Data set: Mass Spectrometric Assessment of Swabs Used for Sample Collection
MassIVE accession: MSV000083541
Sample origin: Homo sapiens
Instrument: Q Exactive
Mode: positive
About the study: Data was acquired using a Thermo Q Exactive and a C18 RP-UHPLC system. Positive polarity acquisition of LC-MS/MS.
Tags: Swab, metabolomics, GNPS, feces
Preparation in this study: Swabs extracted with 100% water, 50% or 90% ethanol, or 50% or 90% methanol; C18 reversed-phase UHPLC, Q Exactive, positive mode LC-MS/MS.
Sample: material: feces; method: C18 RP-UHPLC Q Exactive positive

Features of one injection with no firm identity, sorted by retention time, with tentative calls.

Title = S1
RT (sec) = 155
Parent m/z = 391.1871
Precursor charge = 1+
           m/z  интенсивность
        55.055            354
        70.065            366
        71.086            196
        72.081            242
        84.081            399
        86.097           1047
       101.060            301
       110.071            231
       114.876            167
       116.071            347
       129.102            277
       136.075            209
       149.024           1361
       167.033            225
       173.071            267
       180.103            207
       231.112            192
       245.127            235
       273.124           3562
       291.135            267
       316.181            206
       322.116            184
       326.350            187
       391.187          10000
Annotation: Low-mass fragments fit 116.071 C5H10NO2+, 86.097 C5H12N+, 84.081 C5H10N+, 72.081 C4H10N+, 71.086 C5H11+, 70.065 C4H8N+, 55.055 C4H7+. Possible markers: 86.097 (leucine or isoleucine immonium).

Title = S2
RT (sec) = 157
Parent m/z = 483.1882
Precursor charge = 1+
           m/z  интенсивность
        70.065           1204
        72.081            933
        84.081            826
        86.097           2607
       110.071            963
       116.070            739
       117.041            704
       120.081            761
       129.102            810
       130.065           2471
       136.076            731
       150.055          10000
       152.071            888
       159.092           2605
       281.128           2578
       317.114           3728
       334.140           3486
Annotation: Low-mass fragments fit 159.092 C10H11N2+, 152.071 C8H10NO2+, 136.076 C8H10NO+, 130.065 C9H8N+, 129.102 C6H13N2O+, 120.081 C8H10N+, 116.070 C5H10NO2+, 110.071 C5H8N3+, 86.097 C5H12N+, 84.081 C5H10N+, 72.081 C4H10N+, 70.065 C4H8N+. Possible markers: 159.092 (tryptophan immonium), 130.065 (indole methylene), 86.097 (leucine or isoleucine immonium).

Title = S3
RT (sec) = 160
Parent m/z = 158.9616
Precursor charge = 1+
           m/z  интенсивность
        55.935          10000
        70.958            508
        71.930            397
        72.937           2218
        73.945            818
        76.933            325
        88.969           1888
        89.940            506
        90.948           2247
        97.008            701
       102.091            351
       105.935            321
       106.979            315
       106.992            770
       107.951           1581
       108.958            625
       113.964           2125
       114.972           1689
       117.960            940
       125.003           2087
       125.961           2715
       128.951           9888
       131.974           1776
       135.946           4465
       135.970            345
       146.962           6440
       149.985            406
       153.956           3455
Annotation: Reads as inorganic or metal-containing ion.

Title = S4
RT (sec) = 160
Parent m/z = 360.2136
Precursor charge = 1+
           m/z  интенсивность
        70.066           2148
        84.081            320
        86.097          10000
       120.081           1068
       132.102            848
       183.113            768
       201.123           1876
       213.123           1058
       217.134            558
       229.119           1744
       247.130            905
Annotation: [M+H]+ of C16H29N3O6; a weak lead is Leu-Asp-Ile, CCC(C)C(NC(=O)C(CC(=O)O)NC(=O)C(N)CC(C)C)C(=O)O or something close to it.
Annotated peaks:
  m/z 247.130 C10H19N2O5+
  m/z 229.119 C10H17N2O4+
  m/z 217.134 C13H17N2O+
  m/z 213.123 C10H17N2O3+
  m/z 201.123 C9H17N2O3+
  m/z 183.113 C9H15N2O2+
  m/z 132.102 C6H14NO2+
  m/z 120.081 C8H10N+
  m/z 86.097 C5H12N+
  m/z 70.066 C4H8N+
Structure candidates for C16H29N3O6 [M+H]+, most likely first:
  Ile-Asp-Ile, CCC(C)C(N)C(=O)NC(CC(=O)O)C(=O)NC(C(=O)O)C(C)CC (0.13)
  Leu-Asp-Ile, CCC(C)C(NC(=O)C(CC(=O)O)NC(=O)C(N)CC(C)C)C(=O)O (0.08)
  Ile-Asp-Leu, CCC(C)C(N)C(=O)NC(CC(=O)O)C(=O)NC(CC(C)C)C(=O)O (0.06)
  Leu-Asp-Leu, CC(C)CC(N)C(=O)NC(CC(=O)O)C(=O)NC(CC(C)C)C(=O)O (0.06)
  something else (0.67)

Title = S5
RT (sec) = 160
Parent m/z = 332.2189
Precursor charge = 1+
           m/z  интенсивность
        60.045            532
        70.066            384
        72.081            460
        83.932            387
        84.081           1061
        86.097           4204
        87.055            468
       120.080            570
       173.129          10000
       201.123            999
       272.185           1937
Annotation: [M+H]+ of C15H29N3O5; a weak lead is Ser-Ile-Leu, CCC(C)C(NC(=O)C(N)CO)C(=O)NC(CC(C)C)C(=O)O or something close to it.
Annotated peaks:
  m/z 272.185 C14H26NO4+ (loss of CH4N2O)
  m/z 201.123 C9H17N2O3+
  m/z 173.129 C8H17N2O2+
  m/z 120.080 C8H10N+
  m/z 87.055 C3H7N2O+
  m/z 86.097 C5H12N+
  m/z 84.081 C5H10N+
  m/z 72.081 C4H10N+
  m/z 60.045 C2H6NO+
Structure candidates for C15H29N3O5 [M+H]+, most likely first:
  Ser-Ile-Ile, CCC(C)C(NC(=O)C(NC(=O)C(N)CO)C(C)CC)C(=O)O (0.16)
  Ser-Ile-Leu, CCC(C)C(NC(=O)C(N)CO)C(=O)NC(CC(C)C)C(=O)O (0.10)
  Ser-Leu-Leu, CC(C)CC(NC(=O)C(CC(C)C)NC(=O)C(N)CO)C(=O)O (0.04)
  Ser-Leu-Ile, CCC(C)C(NC(=O)C(CC(C)C)NC(=O)C(N)CO)C(=O)O (0.04)
  something else (0.66)

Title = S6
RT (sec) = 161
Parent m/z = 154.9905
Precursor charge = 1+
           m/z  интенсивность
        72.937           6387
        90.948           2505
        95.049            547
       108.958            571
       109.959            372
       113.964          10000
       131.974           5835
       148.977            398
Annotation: Reads as inorganic or metal-containing ion.

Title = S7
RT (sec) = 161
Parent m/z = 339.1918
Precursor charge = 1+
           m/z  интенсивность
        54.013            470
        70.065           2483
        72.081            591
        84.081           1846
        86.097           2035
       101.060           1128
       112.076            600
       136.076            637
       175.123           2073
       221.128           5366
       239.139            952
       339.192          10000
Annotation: [M+H]+ of C17H26N2O5; best candidate, uncertain: CC(C)(C)OC(=O)NC(C(=O)NOCc1ccccc1)C(C)(C)O.
Annotated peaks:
  m/z 339.192 precursor
  m/z 239.139 C12H19N2O3+
  m/z 221.128 C12H17N2O2+
  m/z 175.123 C11H15N2+
  m/z 136.076 C8H10NO+
  m/z 112.076 C6H10NO+
  m/z 101.060 C5H9O2+
  m/z 86.097 C5H12N+
  m/z 84.081 C5H10N+
  m/z 72.081 C4H10N+
  m/z 70.065 C4H8N+
Structure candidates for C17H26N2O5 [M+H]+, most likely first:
  CC(C)(C)OC(=O)NC(C(=O)NOCc1ccccc1)C(C)(C)O (0.54)
  something else (0.46)

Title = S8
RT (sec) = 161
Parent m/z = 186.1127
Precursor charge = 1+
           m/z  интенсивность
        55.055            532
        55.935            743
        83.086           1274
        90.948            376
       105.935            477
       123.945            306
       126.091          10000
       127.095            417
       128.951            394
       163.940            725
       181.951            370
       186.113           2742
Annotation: Ion formula C9H16NO3+; adduct and structure open. A better scan would help confirm this.
Annotated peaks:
  m/z 186.113 precursor
  m/z 126.091 C7H12NO+ (loss of C2H4O2)
  m/z 83.086 C6H11+
  m/z 55.055 C4H7+

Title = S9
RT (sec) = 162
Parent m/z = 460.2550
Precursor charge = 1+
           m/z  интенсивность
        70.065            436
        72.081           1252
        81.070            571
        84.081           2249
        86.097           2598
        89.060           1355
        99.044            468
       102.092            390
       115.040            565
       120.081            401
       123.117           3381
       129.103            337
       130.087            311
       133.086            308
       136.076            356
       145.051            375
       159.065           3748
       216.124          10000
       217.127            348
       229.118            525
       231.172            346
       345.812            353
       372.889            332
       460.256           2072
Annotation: Likely formula C22H37NO9 ([M+H]+, ion C22H38NO9+). A better scan would help confirm this.
Annotated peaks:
  m/z 460.256 precursor
  m/z 216.124 C10H18NO4+
  m/z 159.065 C7H11O4+
  m/z 123.117 C9H15+
  m/z 120.081 C8H10N+
  m/z 115.040 C5H7O3+
  m/z 99.044 C5H7O2+
  m/z 89.060 C4H9O2+
  m/z 86.097 C5H12N+
  m/z 84.081 C5H10N+
  m/z 81.070 C6H9+
  m/z 72.081 C4H10N+
  m/z 70.065 C4H8N+
Structure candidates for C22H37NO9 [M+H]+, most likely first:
  COC(=O)CCC(=O)OC1CC(C)(C)N(CCOC(=O)CCC(=O)OCCO)C(C)(C)C1 (in silico) (0.15)
  something else (0.85)

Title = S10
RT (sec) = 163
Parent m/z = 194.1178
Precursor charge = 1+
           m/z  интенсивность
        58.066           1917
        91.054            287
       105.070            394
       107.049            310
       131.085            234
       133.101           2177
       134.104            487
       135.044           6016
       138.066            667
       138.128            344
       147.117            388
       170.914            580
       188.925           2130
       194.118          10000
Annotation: [M]+ of C11H16NO2; a weak lead is (4-carboxyphenyl)methyl-trimethylazanium, C[N+](C)(C)Cc1ccc(C(=O)O)cc1 or something close to it.
Annotated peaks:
  m/z 194.118 precursor
  m/z 138.128 C9H16N+ (loss of C2O2)
  m/z 135.044 C8H7O2+ (loss of C3H9N)
  m/z 133.101 C10H13+ (loss of CH3NO2)
  m/z 107.049 C7H7O+ (loss of C4H9NO)
  m/z 105.070 C8H9+ (loss of C3H7NO2)
  m/z 91.054 C7H7+
  m/z 58.066 C3H8N+
Structure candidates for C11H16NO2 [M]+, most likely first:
  (4-carboxyphenyl)methyl-trimethylazanium, C[N+](C)(C)Cc1ccc(C(=O)O)cc1 (0.49)
  (3-carboxyphenyl)methyl-trimethylazanium, C[N+](C)(C)Cc1cccc(C(=O)O)c1 (0.03)
  something else (0.48)

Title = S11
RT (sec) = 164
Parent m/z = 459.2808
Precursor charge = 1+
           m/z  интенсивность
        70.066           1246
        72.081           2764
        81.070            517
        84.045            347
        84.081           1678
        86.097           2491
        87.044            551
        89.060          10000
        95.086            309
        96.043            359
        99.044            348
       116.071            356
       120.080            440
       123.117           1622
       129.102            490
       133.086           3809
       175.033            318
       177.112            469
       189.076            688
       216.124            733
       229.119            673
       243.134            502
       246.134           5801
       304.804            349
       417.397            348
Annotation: Low-mass fragments fit 123.117 C9H15+, 89.060 C4H9O2+, 87.044 C4H7O2+, 86.097 C5H12N+, 84.081 C5H10N+, 81.070 C6H9+, 72.081 C4H10N+, 70.066 C4H8N+. Possible markers: 89.060 (polyethylene glycol unit), 86.097 (leucine or isoleucine immonium), 84.081 (lysine or pipecolate immonium). Candidate ion formulas, none certain: C21H39N4O7+ (score 0.09, explains 97%).

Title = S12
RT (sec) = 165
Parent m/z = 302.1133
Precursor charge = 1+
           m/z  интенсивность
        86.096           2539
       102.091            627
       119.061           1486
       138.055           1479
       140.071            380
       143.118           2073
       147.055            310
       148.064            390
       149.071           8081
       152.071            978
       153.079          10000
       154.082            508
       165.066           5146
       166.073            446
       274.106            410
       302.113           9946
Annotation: [M+H]+ of C15H15N3O4; best candidate, uncertain: Cc1ncc(CO)c(C=NNc2ccc(C(=O)O)cc2)c1O.
Annotated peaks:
  m/z 302.113 precursor
  m/z 165.066 C8H9N2O2+
  m/z 153.079 C8H11NO2+•
  m/z 152.071 C8H10NO2+
  m/z 149.071 C8H9N2O+
  m/z 138.055 C7H8NO2+
  m/z 119.061 C7H7N2+
Structure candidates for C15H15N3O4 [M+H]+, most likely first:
  Cc1ncc(CO)c(C=NNc2ccc(C(=O)O)cc2)c1O (0.53)
  Cc1ncc(CO)c(C=NN=Cc2ccc(O)c(O)c2)c1O (0.08)
  something else (0.39)

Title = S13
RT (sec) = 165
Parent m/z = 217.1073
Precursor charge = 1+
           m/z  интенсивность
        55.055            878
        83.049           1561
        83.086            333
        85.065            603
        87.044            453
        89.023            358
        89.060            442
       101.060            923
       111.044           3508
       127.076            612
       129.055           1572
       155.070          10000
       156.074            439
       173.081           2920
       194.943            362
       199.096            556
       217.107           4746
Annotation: [M+H]+ of C10H16O5; best candidate, uncertain: Lactone G (AA-DEG), O=C1CCCCC(=O)OCCOCCO1.
Annotated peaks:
  m/z 217.107 precursor
  m/z 199.096 C10H15O4+ (loss of H2O)
  m/z 173.081 C8H13O4+ (loss of C2H4O)
  m/z 155.070 C8H11O3+ (loss of C2H6O2)
  m/z 129.055 C6H9O3+ (loss of C4H8O2)
  m/z 127.076 C7H11O2+ (loss of C3H6O3)
  m/z 111.044 C6H7O2+
  m/z 101.060 C5H9O2+
  m/z 89.060 C4H9O2+
  m/z 87.044 C4H7O2+
  m/z 85.065 C5H9O+
  m/z 83.049 C5H7O+
  m/z 55.055 C4H7+
Structure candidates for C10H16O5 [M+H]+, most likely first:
  Lactone G (AA-DEG), O=C1CCCCC(=O)OCCOCCO1 (0.63)
  something else (0.37)

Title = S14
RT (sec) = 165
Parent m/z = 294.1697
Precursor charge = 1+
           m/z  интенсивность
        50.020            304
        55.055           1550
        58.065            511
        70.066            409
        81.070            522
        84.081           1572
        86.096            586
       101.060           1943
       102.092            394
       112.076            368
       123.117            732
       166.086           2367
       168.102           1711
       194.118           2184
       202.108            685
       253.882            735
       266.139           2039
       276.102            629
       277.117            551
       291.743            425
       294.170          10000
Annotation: Tentative composition C16H24NO4+.
Annotated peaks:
  m/z 294.170 precursor
  m/z 266.139 C14H20NO4+ (loss of C2H4)
  m/z 202.108 C9H16NO4+ (loss of C7H8)
  m/z 194.118 C11H16NO2+
  m/z 168.102 C9H14NO2+
  m/z 166.086 C9H12NO2+
  m/z 123.117 C9H15+
  m/z 112.076 C6H10NO+
  m/z 102.092 C5H12NO+
  m/z 101.060 C5H9O2+
  m/z 86.096 C5H12N+
  m/z 84.081 C5H10N+
  m/z 81.070 C6H9+
  m/z 70.066 C4H8N+
  m/z 58.065 C3H8N+
  m/z 55.055 C4H7+

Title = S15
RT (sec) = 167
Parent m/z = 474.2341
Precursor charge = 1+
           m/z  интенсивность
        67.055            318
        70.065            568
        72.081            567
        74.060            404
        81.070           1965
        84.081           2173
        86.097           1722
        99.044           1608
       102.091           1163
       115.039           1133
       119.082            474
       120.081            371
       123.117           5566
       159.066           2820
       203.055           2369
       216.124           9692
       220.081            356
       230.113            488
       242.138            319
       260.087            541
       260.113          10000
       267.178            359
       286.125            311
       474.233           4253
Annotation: Tentative composition C22H36NO10+.
Annotated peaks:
  m/z 474.233 precursor
  m/z 260.113 C11H18NO6+
  m/z 216.124 C10H18NO4+
  m/z 203.055 C8H11O6+
  m/z 159.066 C7H11O4+
  m/z 123.117 C9H15+
  m/z 115.039 C5H7O3+
  m/z 102.091 C5H12NO+
  m/z 99.044 C5H7O2+
  m/z 86.097 C5H12N+
  m/z 84.081 C5H10N+
  m/z 81.070 C6H9+
  m/z 74.060 C3H8NO+
  m/z 72.081 C4H10N+
  m/z 70.065 C4H8N+
